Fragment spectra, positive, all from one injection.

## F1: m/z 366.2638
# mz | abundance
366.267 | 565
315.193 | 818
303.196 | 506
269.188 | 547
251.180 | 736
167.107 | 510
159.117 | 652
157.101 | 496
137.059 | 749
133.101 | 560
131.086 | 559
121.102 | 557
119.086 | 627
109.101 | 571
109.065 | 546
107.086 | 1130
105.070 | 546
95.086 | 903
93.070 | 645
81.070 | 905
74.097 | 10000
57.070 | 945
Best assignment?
Best ion formula, uncertain: C21H36NO4+. (p = 0.86). Retention 4.9 min.
Peak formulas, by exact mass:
m/z 57.070 C4H9+
m/z 81.070 C6H9+
m/z 93.070 C7H9+
m/z 95.086 C7H11+
m/z 105.070 C8H9+
m/z 107.086 C8H11+
m/z 109.065 C7H9O+
m/z 109.101 C8H13+
m/z 119.086 C9H11+
m/z 137.059 C8H9O2+
m/z 167.107 C10H15O2+
m/z 251.180 C19H23+
m/z 303.196 C19H27O3+
m/z 366.267 C21H36NO4+ (precursor)

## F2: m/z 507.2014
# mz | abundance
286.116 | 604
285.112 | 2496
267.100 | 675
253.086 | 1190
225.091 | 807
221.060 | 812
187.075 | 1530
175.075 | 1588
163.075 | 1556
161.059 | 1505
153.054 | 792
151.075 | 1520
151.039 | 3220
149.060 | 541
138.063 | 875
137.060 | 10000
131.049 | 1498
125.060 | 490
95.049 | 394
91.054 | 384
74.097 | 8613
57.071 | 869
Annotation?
Ion C29H31O8+, likely [M+H]+ of C29H30O8; structure open. (p = 0.86). Retention 5.0 min.
Peak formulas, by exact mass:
m/z 57.071 C4H9+
m/z 125.060 C7H9O2+
m/z 131.049 C9H7O+
m/z 137.060 C8H9O2+
m/z 149.060 C9H9O2+
m/z 151.039 C8H7O3+
m/z 151.075 C9H11O2+
m/z 153.054 C8H9O3+
m/z 161.059 C10H9O2+
m/z 163.075 C10H11O2+
m/z 175.075 C11H11O2+
m/z 187.075 C12H11O2+
m/z 221.060 C15H9O2+
m/z 225.091 C15H13O2+
m/z 253.086 C16H13O3+
m/z 285.112 C17H17O4+

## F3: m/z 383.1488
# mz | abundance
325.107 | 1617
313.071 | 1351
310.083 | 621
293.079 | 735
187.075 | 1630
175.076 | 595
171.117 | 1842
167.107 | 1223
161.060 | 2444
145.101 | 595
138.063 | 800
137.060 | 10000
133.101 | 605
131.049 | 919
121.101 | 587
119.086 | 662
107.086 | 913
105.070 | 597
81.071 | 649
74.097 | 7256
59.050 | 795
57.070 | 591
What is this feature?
Best ion formula, uncertain: C22H23O6+. (p = 0.57). Retention 5.0 min.
Peak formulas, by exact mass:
m/z 57.070 C4H9+
m/z 59.050 C3H7O+
m/z 81.071 C6H9+
m/z 105.070 C8H9+
m/z 107.086 C8H11+
m/z 119.086 C9H11+
m/z 131.049 C9H7O+
m/z 137.060 C8H9O2+
m/z 161.060 C10H9O2+
m/z 167.107 C10H15O2+
m/z 175.076 C11H11O2+
m/z 187.075 C12H11O2+
m/z 313.071 C17H13O6+
m/z 325.107 C19H17O5+

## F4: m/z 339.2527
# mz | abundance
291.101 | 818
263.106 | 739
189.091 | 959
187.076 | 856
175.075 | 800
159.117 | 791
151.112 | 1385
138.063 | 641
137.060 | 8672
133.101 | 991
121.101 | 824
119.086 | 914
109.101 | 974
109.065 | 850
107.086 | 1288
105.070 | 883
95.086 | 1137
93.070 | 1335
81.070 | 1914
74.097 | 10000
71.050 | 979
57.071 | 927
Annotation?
Ion C20H35O4+, likely [M+H]+ of C20H34O4; structure open. This scan alone may not settle the call. (p = 0.87). Retention 5.0 min.
Peak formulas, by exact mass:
m/z 57.071 C4H9+
m/z 71.050 C4H7O+
m/z 81.070 C6H9+
m/z 93.070 C7H9+
m/z 95.086 C7H11+
m/z 105.070 C8H9+
m/z 107.086 C8H11+
m/z 109.065 C7H9O+
m/z 109.101 C8H13+
m/z 119.086 C9H11+
m/z 137.060 C8H9O2+
m/z 151.112 C10H15O+
m/z 175.075 C11H11O2+

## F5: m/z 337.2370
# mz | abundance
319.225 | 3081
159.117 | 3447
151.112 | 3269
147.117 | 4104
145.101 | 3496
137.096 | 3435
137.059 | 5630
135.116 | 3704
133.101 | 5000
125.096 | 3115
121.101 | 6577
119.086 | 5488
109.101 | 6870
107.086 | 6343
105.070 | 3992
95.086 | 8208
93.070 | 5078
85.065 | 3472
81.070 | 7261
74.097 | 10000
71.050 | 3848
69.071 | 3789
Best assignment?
Composition C20H33O4+; not identified further. (p = 1.00). Retention 5.0 min.
Peak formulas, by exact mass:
m/z 69.071 C5H9+
m/z 71.050 C4H7O+
m/z 81.070 C6H9+
m/z 85.065 C5H9O+
m/z 93.070 C7H9+
m/z 95.086 C7H11+
m/z 105.070 C8H9+
m/z 107.086 C8H11+
m/z 109.101 C8H13+
m/z 119.086 C9H11+
m/z 125.096 C8H13O+
m/z 137.059 C8H9O2+
m/z 137.096 C9H13O+
m/z 151.112 C10H15O+

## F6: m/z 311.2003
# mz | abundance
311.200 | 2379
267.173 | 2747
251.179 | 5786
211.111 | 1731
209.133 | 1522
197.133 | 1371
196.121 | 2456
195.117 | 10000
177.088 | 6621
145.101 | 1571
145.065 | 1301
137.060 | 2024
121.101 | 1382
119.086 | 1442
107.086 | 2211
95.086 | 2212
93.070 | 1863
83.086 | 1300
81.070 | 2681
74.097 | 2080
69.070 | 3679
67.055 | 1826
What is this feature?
Best ion formula, uncertain: C21H27O2+. (p = 0.86). Retention 5.0 min.
Peak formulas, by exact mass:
m/z 67.055 C5H7+
m/z 69.070 C5H9+
m/z 81.070 C6H9+
m/z 83.086 C6H11+
m/z 93.070 C7H9+
m/z 95.086 C7H11+
m/z 107.086 C8H11+
m/z 119.086 C9H11+
m/z 137.060 C8H9O2+
m/z 145.065 C10H9O+
m/z 195.117 C15H15+
m/z 197.133 C15H17+
m/z 209.133 C16H17+
m/z 211.111 C15H15O+
m/z 251.179 C19H23+
m/z 311.200 C21H27O2+ (precursor)

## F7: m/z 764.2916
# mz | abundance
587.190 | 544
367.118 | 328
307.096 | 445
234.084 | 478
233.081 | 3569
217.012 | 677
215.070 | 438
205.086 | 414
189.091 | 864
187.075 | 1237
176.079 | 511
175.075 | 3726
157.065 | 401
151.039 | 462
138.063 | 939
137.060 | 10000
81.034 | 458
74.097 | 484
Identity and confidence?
[M+NH4]+ of C40H42O14; a weak lead is Bis-5,5-nortrachelogenin, COc1cc(CC2(O)C(=O)OCC2Cc2cc(OC)c(O)c(-c3cc(CC4COC(=O)C4(O)Cc4ccc(O)c(OC)c4)cc(OC)c3O)c2)ccc1O or something close to it. Likely class: Furanoid lignans. (p = 0.52). Retention 5.1 min.
Peak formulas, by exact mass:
m/z 81.034 C5H5O+
m/z 137.060 C8H9O2+
m/z 151.039 C8H7O3+
m/z 157.065 C11H9O+
m/z 175.075 C11H11O2+
m/z 187.075 C12H11O2+
m/z 189.091 C12H13O2+
m/z 205.086 C12H13O3+
m/z 215.070 C13H11O3+
m/z 233.081 C13H13O4+

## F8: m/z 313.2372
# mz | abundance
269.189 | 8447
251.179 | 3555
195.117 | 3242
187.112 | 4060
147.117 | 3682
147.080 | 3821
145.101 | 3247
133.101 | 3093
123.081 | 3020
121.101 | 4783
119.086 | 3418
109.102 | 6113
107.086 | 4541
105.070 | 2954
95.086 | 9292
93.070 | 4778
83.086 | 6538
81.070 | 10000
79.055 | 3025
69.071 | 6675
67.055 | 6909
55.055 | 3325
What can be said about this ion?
Ion C18H33O4+, likely [M+H]+ of C18H32O4; structure open. (p = 0.85). Retention 5.1 min.
Peak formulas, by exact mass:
m/z 55.055 C4H7+
m/z 67.055 C5H7+
m/z 69.071 C5H9+
m/z 79.055 C6H7+
m/z 81.070 C6H9+
m/z 83.086 C6H11+
m/z 93.070 C7H9+
m/z 95.086 C7H11+
m/z 105.070 C8H9+
m/z 107.086 C8H11+
m/z 109.102 C8H13+
m/z 119.086 C9H11+
m/z 123.081 C8H11O+
m/z 147.080 C10H11O+

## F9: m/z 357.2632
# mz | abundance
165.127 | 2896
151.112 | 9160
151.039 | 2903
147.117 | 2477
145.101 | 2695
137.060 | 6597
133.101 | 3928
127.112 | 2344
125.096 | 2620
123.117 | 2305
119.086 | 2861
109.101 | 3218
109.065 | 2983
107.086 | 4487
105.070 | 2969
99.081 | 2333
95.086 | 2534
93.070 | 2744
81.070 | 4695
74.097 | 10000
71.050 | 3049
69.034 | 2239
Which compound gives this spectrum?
Ion C20H37O5+, likely [M+H]+ of C20H36O5; structure open. Likely class: Prenol lipids. (p = 0.90). Retention 5.2 min.
Peak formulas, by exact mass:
m/z 69.034 C4H5O+
m/z 71.050 C4H7O+
m/z 81.070 C6H9+
m/z 93.070 C7H9+
m/z 95.086 C7H11+
m/z 99.081 C6H11O+
m/z 105.070 C8H9+
m/z 107.086 C8H11+
m/z 109.065 C7H9O+
m/z 109.101 C8H13+
m/z 119.086 C9H11+
m/z 125.096 C8H13O+
m/z 127.112 C8H15O+
m/z 137.060 C8H9O2+
m/z 151.039 C8H7O3+
m/z 151.112 C10H15O+
m/z 165.127 C11H17O+

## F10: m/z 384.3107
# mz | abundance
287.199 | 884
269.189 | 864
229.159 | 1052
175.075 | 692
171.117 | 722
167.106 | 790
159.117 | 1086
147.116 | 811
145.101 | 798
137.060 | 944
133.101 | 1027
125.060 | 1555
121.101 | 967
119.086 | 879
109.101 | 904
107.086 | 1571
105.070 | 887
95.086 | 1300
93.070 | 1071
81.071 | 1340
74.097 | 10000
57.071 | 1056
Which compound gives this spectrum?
Best ion formula, uncertain: C22H42NO4+. (p = 0.84). Retention 5.2 min.
Peak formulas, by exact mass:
m/z 57.071 C4H9+
m/z 74.097 C4H12N+
m/z 81.071 C6H9+
m/z 93.070 C7H9+
m/z 95.086 C7H11+
m/z 105.070 C8H9+
m/z 107.086 C8H11+
m/z 109.101 C8H13+
m/z 119.086 C9H11+
m/z 125.060 C7H9O2+
m/z 137.060 C8H9O2+
m/z 167.106 C10H15O2+
m/z 175.075 C11H11O2+

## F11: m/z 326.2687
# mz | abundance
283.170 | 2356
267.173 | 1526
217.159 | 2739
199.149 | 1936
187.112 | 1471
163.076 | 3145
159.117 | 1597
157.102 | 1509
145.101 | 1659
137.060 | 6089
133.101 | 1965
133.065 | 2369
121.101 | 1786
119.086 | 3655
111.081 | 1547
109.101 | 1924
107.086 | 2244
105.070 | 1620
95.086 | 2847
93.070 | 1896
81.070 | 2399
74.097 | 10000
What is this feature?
Best ion formula, uncertain: C19H36NO3+. (p = 0.61). Retention 5.2 min.
Peak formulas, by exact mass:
m/z 74.097 C4H12N+
m/z 81.070 C6H9+
m/z 93.070 C7H9+
m/z 95.086 C7H11+
m/z 105.070 C8H9+
m/z 107.086 C8H11+
m/z 109.101 C8H13+
m/z 111.081 C7H11O+
m/z 119.086 C9H11+
m/z 133.065 C9H9O+
m/z 137.060 C8H9O2+
m/z 163.076 C10H11O2+

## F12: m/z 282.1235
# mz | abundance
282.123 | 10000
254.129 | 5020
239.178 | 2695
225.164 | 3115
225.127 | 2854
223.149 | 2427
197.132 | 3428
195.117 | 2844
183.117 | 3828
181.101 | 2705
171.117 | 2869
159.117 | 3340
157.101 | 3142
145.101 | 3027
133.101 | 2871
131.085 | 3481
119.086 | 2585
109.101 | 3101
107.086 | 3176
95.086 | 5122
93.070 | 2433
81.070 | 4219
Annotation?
Best ion formula, uncertain: C16H16N3O2+. (p = 0.59). Retention 5.2 min.
Peak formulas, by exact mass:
m/z 81.070 C6H9+
m/z 93.070 C7H9+
m/z 95.086 C7H11+
m/z 107.086 C8H11+
m/z 119.086 C9H11+
m/z 181.101 C14H13+
m/z 183.117 C14H15+
m/z 195.117 C15H15+
m/z 225.127 C14H15N3+•
m/z 254.129 C15H16N3O+
m/z 282.123 C16H16N3O2+ (precursor)

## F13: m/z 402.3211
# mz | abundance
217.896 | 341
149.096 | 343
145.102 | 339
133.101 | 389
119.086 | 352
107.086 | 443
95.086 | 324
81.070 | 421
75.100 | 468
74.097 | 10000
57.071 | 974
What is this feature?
Best ion formula, uncertain: C22H44NO5+. (p = 0.51). Retention 5.3 min.
Peak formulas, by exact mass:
m/z 57.071 C4H9+
m/z 74.097 C4H12N+
m/z 81.070 C6H9+
m/z 107.086 C8H11+

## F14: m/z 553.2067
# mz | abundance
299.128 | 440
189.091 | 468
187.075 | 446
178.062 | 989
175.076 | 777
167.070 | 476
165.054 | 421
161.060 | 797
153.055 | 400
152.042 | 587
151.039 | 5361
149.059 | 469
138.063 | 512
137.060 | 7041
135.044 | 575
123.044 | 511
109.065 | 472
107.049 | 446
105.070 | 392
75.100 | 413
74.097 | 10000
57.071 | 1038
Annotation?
Best ion formula, uncertain: C30H33O10+. (p = 0.57). Retention 5.3 min.
Peak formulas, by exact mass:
m/z 57.071 C4H9+
m/z 107.049 C7H7O+
m/z 109.065 C7H9O+
m/z 123.044 C7H7O2+
m/z 135.044 C8H7O2+
m/z 137.060 C8H9O2+
m/z 149.059 C9H9O2+
m/z 151.039 C8H7O3+
m/z 153.055 C8H9O3+
m/z 161.060 C10H9O2+
m/z 165.054 C9H9O3+
m/z 167.070 C9H11O3+
m/z 175.076 C11H11O2+
m/z 187.075 C12H11O2+
m/z 189.091 C12H13O2+
m/z 299.128 C18H19O4+

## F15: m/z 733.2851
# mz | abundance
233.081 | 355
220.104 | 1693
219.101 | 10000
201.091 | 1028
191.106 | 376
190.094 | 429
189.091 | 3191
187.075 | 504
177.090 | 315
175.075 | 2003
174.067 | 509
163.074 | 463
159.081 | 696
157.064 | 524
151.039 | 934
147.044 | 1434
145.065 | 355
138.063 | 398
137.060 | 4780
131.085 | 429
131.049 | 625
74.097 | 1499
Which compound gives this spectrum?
Best ion formula, uncertain: C40H45O13+. (p = 0.59). Retention 5.3 min.
Peak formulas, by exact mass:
m/z 131.049 C9H7O+
m/z 137.060 C8H9O2+
m/z 147.044 C9H7O2+
m/z 151.039 C8H7O3+
m/z 157.064 C11H9O+
m/z 159.081 C11H11O+
m/z 175.075 C11H11O2+
m/z 187.075 C12H11O2+
m/z 189.091 C12H13O2+
m/z 201.091 C13H13O2+
m/z 219.101 C13H15O3+

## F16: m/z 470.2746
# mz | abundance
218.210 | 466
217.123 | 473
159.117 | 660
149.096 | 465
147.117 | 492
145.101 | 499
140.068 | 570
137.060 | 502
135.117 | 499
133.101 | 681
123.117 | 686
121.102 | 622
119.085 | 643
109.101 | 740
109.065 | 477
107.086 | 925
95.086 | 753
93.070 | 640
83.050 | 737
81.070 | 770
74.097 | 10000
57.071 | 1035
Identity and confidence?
Best ion formula, uncertain: C24H40NO8+. (p = 0.77). Retention 5.3 min.
Peak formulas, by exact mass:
m/z 57.071 C4H9+
m/z 81.070 C6H9+
m/z 83.050 C5H7O+
m/z 93.070 C7H9+
m/z 95.086 C7H11+
m/z 107.086 C8H11+
m/z 109.065 C7H9O+
m/z 109.101 C8H13+
m/z 119.085 C9H11+
m/z 137.060 C8H9O2+
m/z 217.123 C14H17O2+

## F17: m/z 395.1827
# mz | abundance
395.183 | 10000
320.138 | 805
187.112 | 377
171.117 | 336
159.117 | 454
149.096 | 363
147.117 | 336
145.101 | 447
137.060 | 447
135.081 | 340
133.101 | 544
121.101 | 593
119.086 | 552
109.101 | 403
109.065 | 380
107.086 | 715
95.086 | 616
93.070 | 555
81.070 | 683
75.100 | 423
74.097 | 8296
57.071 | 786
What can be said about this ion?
Best ion formula, uncertain: C22H28NaO5+. Another ion of the same compound would help confirm this. Retention 5.3 min.

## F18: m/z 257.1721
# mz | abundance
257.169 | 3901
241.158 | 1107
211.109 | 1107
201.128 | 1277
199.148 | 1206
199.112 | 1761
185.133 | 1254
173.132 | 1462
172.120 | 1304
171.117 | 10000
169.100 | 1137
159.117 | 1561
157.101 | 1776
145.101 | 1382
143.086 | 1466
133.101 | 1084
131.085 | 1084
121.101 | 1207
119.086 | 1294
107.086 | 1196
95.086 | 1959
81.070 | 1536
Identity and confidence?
Not annotated. Retention 5.3 min.

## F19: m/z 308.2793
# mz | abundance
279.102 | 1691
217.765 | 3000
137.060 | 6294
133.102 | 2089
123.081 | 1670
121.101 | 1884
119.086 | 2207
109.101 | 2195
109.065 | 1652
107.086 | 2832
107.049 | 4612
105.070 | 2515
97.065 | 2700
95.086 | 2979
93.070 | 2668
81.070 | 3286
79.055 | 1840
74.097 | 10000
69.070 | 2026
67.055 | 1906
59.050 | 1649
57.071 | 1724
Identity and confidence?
Fragments with one fitting formula: 107.086 C8H11+, 107.049 C7H7O+, 105.070 C8H9+, 97.065 C6H9O+, 93.070 C7H9+, 81.070 C6H9+, 79.055 C6H7+, 67.055 C5H7+. Retention 5.3 min.

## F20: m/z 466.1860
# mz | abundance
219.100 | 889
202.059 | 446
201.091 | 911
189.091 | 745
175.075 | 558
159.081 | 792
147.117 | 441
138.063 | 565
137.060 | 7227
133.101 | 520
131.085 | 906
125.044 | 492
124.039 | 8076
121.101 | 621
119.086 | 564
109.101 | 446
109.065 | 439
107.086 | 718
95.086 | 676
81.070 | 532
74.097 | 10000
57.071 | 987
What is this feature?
Fragments with one fitting formula: 124.039 C6H6NO2+, 119.086 C9H11+, 107.086 C8H11+, 95.086 C7H11+, 81.070 C6H9+. Retention 5.4 min.

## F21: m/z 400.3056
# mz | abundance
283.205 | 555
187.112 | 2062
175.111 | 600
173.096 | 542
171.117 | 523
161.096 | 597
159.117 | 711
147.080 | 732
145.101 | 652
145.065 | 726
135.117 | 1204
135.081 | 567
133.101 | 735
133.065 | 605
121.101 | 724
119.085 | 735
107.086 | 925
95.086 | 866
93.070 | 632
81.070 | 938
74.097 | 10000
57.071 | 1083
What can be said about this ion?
Best ion formula, uncertain: C22H42NO5+. (p = 0.86). Retention 5.4 min.
Peak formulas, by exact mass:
m/z 57.071 C4H9+
m/z 81.070 C6H9+
m/z 93.070 C7H9+
m/z 95.086 C7H11+
m/z 107.086 C8H11+
m/z 119.085 C9H11+
m/z 133.065 C9H9O+
m/z 135.081 C9H11O+
m/z 145.065 C10H9O+
m/z 147.080 C10H11O+
m/z 161.096 C11H13O+
m/z 173.096 C12H13O+
m/z 175.111 C12H15O+
m/z 187.112 C13H15O+

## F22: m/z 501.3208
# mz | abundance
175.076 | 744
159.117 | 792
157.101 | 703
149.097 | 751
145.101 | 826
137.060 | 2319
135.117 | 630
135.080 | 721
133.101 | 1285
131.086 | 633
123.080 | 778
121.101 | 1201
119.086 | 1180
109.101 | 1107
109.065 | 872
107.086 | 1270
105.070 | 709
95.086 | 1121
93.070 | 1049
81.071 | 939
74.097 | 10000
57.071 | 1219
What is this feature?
Best ion formula, uncertain: C30H45O6+. (p = 0.87). Retention 5.4 min.
Peak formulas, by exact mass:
m/z 57.071 C4H9+
m/z 81.071 C6H9+
m/z 93.070 C7H9+
m/z 95.086 C7H11+
m/z 105.070 C8H9+
m/z 107.086 C8H11+
m/z 109.065 C7H9O+
m/z 109.101 C8H13+
m/z 119.086 C9H11+
m/z 123.080 C8H11O+
m/z 135.080 C9H11O+
m/z 137.060 C8H9O2+
m/z 175.076 C11H11O2+

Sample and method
Source given for the study: environmental samples
Acquired on: Q Exactive HF
Preparation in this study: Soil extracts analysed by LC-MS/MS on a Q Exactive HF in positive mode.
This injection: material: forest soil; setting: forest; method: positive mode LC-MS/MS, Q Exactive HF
Project: Tuebingen Forest Soil Meta-Metabolome
Repository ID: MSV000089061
